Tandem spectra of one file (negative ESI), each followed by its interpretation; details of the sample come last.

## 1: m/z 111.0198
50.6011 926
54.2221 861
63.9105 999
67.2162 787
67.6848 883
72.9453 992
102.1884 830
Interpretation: Ion formula probably C4H3N2O2-. May be an in-source fragment. Some main peaks are unassigned, so the spectrum may be mixed. Eluted at 3.3 min. Energy setting: 35.

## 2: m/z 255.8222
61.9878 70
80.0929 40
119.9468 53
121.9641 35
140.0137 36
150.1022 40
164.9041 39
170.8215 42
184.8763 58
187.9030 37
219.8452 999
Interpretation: Likely inorganic or metal-containing ion. This scan alone may not settle the call. (p = 0.78). Eluted at 3.4 min. Energy setting: 35.

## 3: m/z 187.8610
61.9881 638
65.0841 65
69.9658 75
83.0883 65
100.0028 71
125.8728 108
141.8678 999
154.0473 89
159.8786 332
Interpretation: Likely inorganic or metal-containing ion. This scan alone may not settle the call. (p = 0.78). Eluted at 3.5 min. Energy setting: 35.

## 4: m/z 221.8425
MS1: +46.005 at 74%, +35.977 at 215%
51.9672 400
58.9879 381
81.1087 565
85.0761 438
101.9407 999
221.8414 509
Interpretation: Likely inorganic or metal-containing ion. (p = 0.65). Eluted at 3.5 min. Energy setting: 35.

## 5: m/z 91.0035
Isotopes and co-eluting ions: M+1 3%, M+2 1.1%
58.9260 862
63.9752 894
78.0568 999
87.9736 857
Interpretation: Likely inorganic or metal-containing ion. (p = 0.65). Eluted at 3.5 min. Energy setting: 35.

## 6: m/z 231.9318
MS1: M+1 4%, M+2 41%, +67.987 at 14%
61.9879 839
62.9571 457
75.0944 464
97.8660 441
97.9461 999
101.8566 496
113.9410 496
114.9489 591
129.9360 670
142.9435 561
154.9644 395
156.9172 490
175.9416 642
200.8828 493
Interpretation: Likely inorganic or metal-containing ion. (p = 0.65). Eluted at 3.5 min. Energy setting: 35.

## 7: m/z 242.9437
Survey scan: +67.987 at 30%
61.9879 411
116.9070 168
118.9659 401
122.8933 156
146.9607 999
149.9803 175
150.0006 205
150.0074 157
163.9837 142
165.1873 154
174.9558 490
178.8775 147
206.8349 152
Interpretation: Likely inorganic or metal-containing ion. (p = 0.80). Eluted at 3.4 min. Energy setting: 35.

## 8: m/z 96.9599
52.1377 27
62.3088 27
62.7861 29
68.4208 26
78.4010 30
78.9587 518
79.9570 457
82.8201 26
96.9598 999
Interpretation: Likely inorganic or metal-containing ion. This scan alone may not settle the call. (p = 0.78). Eluted at 3.4 min. Energy setting: 35.

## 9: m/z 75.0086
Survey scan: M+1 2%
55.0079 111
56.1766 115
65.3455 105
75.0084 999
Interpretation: Composition C2H3O3-; not identified further. This scan alone may not settle the call. Eluted at 3.3 min. Energy setting: 35.

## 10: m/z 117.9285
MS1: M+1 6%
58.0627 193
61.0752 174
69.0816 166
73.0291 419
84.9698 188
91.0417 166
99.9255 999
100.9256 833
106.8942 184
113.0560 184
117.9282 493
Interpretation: Likely inorganic or metal-containing ion. (p = 0.80). Eluted at 3.4 min. Energy setting: 35.

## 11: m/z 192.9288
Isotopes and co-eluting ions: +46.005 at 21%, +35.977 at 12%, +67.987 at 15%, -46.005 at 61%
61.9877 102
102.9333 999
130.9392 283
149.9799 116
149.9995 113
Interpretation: Likely inorganic or metal-containing ion. This scan alone may not settle the call. (p = 0.78). Eluted at 3.4 min. Energy setting: 35.

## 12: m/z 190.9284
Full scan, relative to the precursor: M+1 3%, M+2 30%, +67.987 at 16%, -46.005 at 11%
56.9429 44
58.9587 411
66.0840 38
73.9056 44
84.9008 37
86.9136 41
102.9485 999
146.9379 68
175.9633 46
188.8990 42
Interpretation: Likely inorganic or metal-containing ion. (p = 0.80). Eluted at 3.5 min. Energy setting: 35.

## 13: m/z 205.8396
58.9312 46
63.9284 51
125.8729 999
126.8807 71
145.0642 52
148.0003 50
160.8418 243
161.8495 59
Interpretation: Likely inorganic or metal-containing ion. (p = 0.80). Eluted at 3.5 min. Energy setting: 35.

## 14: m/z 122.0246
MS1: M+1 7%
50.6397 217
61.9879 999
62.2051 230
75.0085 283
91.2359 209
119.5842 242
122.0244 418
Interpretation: Ion formula probably C6H4NO2-. This scan alone may not settle the call. Some main peaks are unassigned, so the spectrum may be mixed. Eluted at 3.4 min. Energy setting: 35.

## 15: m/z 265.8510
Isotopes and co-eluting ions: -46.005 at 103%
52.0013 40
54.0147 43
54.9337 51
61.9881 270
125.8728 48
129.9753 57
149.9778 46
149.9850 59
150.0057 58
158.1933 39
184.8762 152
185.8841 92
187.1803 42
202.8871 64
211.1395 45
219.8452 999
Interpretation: Likely inorganic or metal-containing ion. (p = 0.80). Eluted at 3.4 min. Energy setting: 35.

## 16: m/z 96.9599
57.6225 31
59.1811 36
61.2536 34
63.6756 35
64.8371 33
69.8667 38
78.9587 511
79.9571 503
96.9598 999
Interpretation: Likely inorganic or metal-containing ion. This scan alone may not settle the call. (p = 0.78). Eluted at 3.5 min. Energy setting: 35.

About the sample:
Sample origin: Vibrio cholerae
Mass spectrometer: Thermo Fusion Orbitrap
This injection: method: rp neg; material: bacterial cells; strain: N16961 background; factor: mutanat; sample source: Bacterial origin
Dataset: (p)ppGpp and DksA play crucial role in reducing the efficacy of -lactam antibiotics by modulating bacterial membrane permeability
